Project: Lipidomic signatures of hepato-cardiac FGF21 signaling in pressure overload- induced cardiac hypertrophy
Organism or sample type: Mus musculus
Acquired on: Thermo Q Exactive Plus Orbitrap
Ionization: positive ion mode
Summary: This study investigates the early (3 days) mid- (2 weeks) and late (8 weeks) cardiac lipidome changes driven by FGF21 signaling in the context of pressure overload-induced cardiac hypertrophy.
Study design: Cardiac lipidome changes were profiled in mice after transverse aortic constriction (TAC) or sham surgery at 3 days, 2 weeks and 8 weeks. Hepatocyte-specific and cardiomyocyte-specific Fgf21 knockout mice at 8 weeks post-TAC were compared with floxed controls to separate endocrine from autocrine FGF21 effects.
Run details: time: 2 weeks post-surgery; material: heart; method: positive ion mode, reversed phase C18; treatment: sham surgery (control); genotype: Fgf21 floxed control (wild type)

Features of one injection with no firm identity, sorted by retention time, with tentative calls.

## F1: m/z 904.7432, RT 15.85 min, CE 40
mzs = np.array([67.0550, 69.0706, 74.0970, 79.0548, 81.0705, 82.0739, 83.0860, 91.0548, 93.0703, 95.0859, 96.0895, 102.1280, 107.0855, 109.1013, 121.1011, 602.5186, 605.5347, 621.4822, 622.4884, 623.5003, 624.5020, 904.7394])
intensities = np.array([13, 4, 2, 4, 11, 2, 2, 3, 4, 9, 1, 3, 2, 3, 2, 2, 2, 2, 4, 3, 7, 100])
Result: Ion formula probably C57H100NaO6+. The spectrum may be mixed.

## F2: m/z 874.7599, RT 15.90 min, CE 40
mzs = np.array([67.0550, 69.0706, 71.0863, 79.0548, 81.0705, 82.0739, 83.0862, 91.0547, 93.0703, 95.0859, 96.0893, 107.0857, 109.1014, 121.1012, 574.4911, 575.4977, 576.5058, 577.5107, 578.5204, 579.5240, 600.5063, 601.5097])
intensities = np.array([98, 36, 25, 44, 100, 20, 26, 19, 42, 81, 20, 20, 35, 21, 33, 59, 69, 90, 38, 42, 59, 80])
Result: Small ions: 121.1012 C9H13+, 109.1014 C8H13+, 107.0857 C8H11+, 95.0859 C7H11+, 93.0703 C7H9+, 91.0547 C7H7+, 83.0862 C6H11+, 81.0705 C6H9+, 79.0548 C6H7+, 71.0863 C5H11+, 69.0706 C5H9+, 67.0550 C5H7+. The spectrum may be mixed.

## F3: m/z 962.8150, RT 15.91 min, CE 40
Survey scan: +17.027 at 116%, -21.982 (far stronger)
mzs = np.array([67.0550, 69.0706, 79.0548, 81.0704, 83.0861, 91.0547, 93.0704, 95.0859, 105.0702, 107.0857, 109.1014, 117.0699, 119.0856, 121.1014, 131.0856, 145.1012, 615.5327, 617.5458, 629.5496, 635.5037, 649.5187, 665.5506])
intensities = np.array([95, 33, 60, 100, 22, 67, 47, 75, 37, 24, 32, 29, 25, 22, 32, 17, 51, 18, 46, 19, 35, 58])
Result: Small ions: 145.1012 C11H13+, 131.0856 C10H11+, 121.1014 C9H13+, 119.0856 C9H11+, 117.0699 C9H9+, 109.1014 C8H13+, 107.0857 C8H11+, 105.0702 C8H9+, 95.0859 C7H11+, 93.0704 C7H9+, 91.0547 C7H7+, 83.0861 C6H11+, 81.0704 C6H9+, 79.0548 C6H7+, 69.0706 C5H9+, 67.0550 C5H7+.

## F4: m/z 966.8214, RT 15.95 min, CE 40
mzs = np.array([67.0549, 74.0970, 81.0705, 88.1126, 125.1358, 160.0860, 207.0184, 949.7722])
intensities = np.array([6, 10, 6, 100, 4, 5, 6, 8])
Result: Small ions: 88.1126 C5H14N+, 81.0705 C6H9+, 74.0970 C4H12N+, 67.0549 C5H7+. The spectrum may be mixed.

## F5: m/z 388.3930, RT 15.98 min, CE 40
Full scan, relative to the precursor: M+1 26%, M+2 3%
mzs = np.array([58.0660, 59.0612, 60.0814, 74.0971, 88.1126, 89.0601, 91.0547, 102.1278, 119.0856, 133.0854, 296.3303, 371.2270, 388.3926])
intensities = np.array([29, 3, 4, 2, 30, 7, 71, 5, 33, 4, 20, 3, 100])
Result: [M]+ of C27H50N; probably N-Benzyldimethylstearyl ammonium, CCCCCCCCCCCCCCCCCC[N+](C)(C)Cc1ccccc1 or a near isomer. Class: Benzene and substituted derivatives.
Candidates for C27H50N [M]+, with the chance of each: N-Benzyldimethylstearyl ammonium, CCCCCCCCCCCCCCCCCC[N+](C)(C)Cc1ccccc1: 80%; hexadecyl-dimethyl-(1-phenylpropan-2-yl)azanium, CCCCCCCCCCCCCCCC[N+](C)(C)C(C)Cc1ccccc1: 12%; something else: 8%
Peak formulas, by exact mass: 388.3926: precursor; 119.0856: C9H11+; 102.1278: C6H16N+; 91.0547: C7H7+; 88.1126: C5H14N+; 60.0814: C3H10N+; 58.0660: C3H8N+

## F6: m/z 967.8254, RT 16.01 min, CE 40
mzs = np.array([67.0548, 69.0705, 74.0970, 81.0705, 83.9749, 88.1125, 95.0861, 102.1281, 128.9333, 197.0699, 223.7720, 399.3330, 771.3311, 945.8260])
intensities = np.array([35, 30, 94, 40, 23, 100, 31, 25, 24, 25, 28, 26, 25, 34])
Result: Small ions: 102.1281 C6H16N+, 95.0861 C7H11+, 88.1125 C5H14N+, 81.0705 C6H9+, 74.0970 C4H12N+, 69.0705 C5H9+, 67.0548 C5H7+. The spectrum may be mixed.

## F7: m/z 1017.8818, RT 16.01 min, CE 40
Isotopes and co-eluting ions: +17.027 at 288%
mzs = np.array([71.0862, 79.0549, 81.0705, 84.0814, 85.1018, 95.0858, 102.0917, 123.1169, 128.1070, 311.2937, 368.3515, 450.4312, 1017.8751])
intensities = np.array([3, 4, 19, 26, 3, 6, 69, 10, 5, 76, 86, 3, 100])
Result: Small ions: 123.1169 C9H15+, 95.0858 C7H11+, 84.0814 C5H10N+, 81.0705 C6H9+.

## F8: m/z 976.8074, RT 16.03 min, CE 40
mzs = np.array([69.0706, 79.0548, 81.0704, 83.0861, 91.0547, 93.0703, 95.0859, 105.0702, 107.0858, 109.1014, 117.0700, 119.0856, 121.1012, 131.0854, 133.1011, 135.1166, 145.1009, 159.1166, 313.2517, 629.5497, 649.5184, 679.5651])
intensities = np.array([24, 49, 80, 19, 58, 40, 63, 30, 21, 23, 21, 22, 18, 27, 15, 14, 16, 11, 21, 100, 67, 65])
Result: Small ions: 159.1166 C12H15+, 145.1009 C11H13+, 135.1166 C10H15+, 133.1011 C10H13+, 131.0854 C10H11+, 121.1012 C9H13+, 119.0856 C9H11+, 117.0700 C9H9+, 109.1014 C8H13+, 107.0858 C8H11+, 105.0702 C8H9+, 95.0859 C7H11+, 93.0703 C7H9+, 91.0547 C7H7+, 83.0861 C6H11+, 81.0704 C6H9+, 79.0548 C6H7+, 69.0706 C5H9+. The spectrum may be mixed.

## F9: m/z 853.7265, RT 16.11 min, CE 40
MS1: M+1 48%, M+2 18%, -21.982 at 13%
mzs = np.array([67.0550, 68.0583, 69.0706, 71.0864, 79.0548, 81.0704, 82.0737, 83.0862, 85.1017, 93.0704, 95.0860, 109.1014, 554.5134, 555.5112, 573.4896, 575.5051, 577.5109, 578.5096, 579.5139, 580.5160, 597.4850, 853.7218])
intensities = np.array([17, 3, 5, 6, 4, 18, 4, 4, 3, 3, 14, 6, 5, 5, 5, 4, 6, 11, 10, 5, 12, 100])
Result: Small ions: 109.1014 C8H13+, 95.0860 C7H11+, 93.0704 C7H9+, 85.1017 C6H13+, 83.0862 C6H11+, 81.0704 C6H9+, 79.0548 C6H7+, 71.0864 C5H11+, 69.0706 C5H9+, 67.0550 C5H7+.

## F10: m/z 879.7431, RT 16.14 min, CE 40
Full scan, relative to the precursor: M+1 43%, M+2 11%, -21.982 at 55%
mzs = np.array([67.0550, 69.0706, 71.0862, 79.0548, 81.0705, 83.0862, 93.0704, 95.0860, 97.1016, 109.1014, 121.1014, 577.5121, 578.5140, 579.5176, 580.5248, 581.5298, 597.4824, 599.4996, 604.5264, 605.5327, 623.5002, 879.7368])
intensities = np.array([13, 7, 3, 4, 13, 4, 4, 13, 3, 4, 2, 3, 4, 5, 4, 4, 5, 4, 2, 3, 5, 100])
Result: Small ions: 121.1014 C9H13+, 109.1014 C8H13+, 97.1016 C7H13+, 95.0860 C7H11+, 93.0704 C7H9+, 83.0862 C6H11+, 81.0705 C6H9+, 79.0548 C6H7+, 71.0862 C5H11+, 69.0706 C5H9+, 67.0550 C5H7+.

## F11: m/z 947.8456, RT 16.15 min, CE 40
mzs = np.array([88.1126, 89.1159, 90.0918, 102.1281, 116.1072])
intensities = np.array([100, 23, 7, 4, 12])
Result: Small ions: 90.0918 C4H12NO+, 88.1126 C5H14N+. The spectrum may be mixed.

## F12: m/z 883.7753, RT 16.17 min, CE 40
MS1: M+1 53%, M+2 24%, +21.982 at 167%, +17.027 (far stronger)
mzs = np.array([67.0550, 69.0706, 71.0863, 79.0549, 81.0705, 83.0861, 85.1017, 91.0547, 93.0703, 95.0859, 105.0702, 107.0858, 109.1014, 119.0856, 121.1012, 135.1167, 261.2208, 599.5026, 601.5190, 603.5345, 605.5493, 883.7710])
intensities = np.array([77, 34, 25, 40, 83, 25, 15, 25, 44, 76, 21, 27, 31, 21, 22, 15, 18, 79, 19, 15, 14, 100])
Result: Small ions: 135.1167 C10H15+, 121.1012 C9H13+, 119.0856 C9H11+, 109.1014 C8H13+, 107.0858 C8H11+, 105.0702 C8H9+, 95.0859 C7H11+, 93.0703 C7H9+, 91.0547 C7H7+, 85.1017 C6H13+, 83.0861 C6H11+, 81.0705 C6H9+, 79.0549 C6H7+, 71.0863 C5H11+, 69.0706 C5H9+, 67.0550 C5H7+.

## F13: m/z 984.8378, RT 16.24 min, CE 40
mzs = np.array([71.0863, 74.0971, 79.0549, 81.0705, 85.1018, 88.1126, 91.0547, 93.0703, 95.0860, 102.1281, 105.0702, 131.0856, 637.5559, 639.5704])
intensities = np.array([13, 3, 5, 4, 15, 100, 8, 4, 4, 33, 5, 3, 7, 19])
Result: Ion formula probably C60H115KNO6+. This ion alone may not settle the call. The spectrum may be mixed.
Peak formulas, by exact mass: 637.5559: C38H78KO4+; 105.0702: C8H9+; 102.1281: C6H16N+; 93.0703: C7H9+; 91.0547: C7H7+; 88.1126: C5H14N+; 85.1018: C6H13+; 81.0705: C6H9+; 79.0549: C6H7+; 71.0863: C5H11+

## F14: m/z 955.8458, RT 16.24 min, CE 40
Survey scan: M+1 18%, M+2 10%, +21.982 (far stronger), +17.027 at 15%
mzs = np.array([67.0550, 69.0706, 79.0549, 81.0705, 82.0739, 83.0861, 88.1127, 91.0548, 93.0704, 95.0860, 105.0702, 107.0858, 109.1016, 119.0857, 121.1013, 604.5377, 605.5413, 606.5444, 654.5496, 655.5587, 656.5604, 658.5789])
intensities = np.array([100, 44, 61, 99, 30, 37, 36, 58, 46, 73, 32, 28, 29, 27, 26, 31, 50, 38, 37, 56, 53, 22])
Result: Ion formula probably C61H112NO6+. Class: Glycerolipids. What was isolated is the M+1 isotope of that ion.

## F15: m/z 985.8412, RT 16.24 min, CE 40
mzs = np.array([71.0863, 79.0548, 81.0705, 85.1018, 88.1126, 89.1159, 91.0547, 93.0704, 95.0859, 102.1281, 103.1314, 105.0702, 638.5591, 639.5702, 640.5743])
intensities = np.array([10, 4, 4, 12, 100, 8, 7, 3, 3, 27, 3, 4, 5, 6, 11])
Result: Small ions: 102.1281 C6H16N+, 91.0547 C7H7+, 88.1126 C5H14N+, 85.1018 C6H13+, 71.0863 C5H11+. The spectrum may be mixed.

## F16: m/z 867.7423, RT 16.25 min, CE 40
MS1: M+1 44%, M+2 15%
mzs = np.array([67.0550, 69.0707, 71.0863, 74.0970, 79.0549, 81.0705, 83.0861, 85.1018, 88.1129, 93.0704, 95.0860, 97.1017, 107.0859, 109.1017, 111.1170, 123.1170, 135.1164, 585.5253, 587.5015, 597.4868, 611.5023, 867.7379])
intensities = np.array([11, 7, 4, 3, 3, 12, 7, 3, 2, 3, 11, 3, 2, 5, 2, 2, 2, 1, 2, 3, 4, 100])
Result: Likely formula C54H100O6 ([M+Na]+, ion C54H100NaO6+). Class: Glycerolipids.
Peak formulas, by exact mass: 867.7379: precursor; 611.5023: C38H68NaO4+; 597.4868: C37H66NaO4+; 587.5015: C36H68NaO4+; 135.1164: C10H15+; 123.1170: C9H15+; 111.1170: C8H15+; 109.1017: C8H13+; 107.0859: C8H11+; 97.1017: C7H13+; 95.0860: C7H11+; 93.0704: C7H9+; 85.1018: C6H13+; 83.0861: C6H11+; 81.0705: C6H9+; 79.0549: C6H7+; 71.0863: C5H11+; 69.0707: C5H9+; 67.0550: C5H7+

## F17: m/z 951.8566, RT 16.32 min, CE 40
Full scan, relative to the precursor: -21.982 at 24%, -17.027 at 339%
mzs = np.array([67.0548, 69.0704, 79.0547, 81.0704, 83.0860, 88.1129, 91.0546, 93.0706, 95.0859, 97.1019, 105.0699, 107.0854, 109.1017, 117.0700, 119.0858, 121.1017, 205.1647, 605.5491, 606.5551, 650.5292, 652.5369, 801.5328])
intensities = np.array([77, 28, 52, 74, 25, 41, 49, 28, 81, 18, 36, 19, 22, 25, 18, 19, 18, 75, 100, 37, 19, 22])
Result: Small ions: 121.1017 C9H13+, 119.0858 C9H11+, 117.0700 C9H9+, 109.1017 C8H13+, 107.0854 C8H11+, 105.0699 C8H9+, 97.1019 C7H13+, 95.0859 C7H11+, 93.0706 C7H9+, 91.0546 C7H7+, 88.1129 C5H14N+, 83.0860 C6H11+, 81.0704 C6H9+, 79.0547 C6H7+, 69.0704 C5H9+, 67.0548 C5H7+.

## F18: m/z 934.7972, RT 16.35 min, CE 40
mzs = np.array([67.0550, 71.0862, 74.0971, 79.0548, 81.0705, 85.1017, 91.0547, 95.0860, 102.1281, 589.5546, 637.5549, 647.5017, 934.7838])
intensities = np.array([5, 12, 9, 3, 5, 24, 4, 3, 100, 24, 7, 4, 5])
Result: Small ions: 102.1281 C6H16N+, 85.1017 C6H13+, 81.0705 C6H9+, 74.0971 C4H12N+, 71.0862 C5H11+. The spectrum may be mixed.

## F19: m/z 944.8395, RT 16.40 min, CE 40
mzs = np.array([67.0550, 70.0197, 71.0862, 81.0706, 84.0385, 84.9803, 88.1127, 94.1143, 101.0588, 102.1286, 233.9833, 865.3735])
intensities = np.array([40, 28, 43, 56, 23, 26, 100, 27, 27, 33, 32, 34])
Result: Small ions: 102.1286 C6H16N+, 88.1127 C5H14N+, 81.0706 C6H9+, 71.0862 C5H11+, 67.0550 C5H7+. The spectrum may be mixed.

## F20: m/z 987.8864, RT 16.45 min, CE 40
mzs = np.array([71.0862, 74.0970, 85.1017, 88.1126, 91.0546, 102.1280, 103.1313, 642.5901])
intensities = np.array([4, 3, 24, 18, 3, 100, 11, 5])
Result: Small ions: 102.1280 C6H16N+, 88.1126 C5H14N+, 85.1017 C6H13+. The spectrum may be mixed.

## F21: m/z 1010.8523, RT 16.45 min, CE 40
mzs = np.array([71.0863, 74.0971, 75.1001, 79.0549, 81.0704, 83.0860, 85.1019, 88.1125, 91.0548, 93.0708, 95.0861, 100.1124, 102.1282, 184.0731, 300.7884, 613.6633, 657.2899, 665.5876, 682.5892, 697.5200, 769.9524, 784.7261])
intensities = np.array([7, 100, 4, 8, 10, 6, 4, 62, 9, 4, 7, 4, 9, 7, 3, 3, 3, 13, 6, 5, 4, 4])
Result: Ion formula probably C62H117KNO6+. This ion alone may not settle the call. The spectrum may be mixed.
Peak formulas, by exact mass: 697.5200: C42H74KO5+; 682.5892: C43H81KNO2+; 665.5876: C40H82KO4+; 184.0731: C7H15KNO2+; 102.1282: C6H16N+; 95.0861: C7H11+; 93.0708: C7H9+; 91.0548: C7H7+; 88.1125: C5H14N+; 85.1019: C6H13+; 83.0860: C6H11+; 81.0704: C6H9+; 79.0549: C6H7+; 74.0971: C4H12N+; 71.0863: C5H11+

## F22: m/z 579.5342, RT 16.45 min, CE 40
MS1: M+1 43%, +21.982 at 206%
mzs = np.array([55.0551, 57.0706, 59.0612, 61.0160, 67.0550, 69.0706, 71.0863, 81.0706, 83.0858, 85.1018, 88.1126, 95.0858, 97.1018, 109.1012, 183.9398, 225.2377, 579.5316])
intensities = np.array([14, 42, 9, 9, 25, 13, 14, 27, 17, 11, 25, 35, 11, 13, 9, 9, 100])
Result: Small ions: 109.1012 C8H13+, 97.1018 C7H13+, 95.0858 C7H11+, 88.1126 C5H14N+, 85.1018 C6H13+, 83.0858 C6H11+, 81.0706 C6H9+, 71.0863 C5H11+, 69.0706 C5H9+, 67.0550 C5H7+, 59.0612 C2H7N2+, 57.0706 C4H9+, 55.0551 C4H7+.
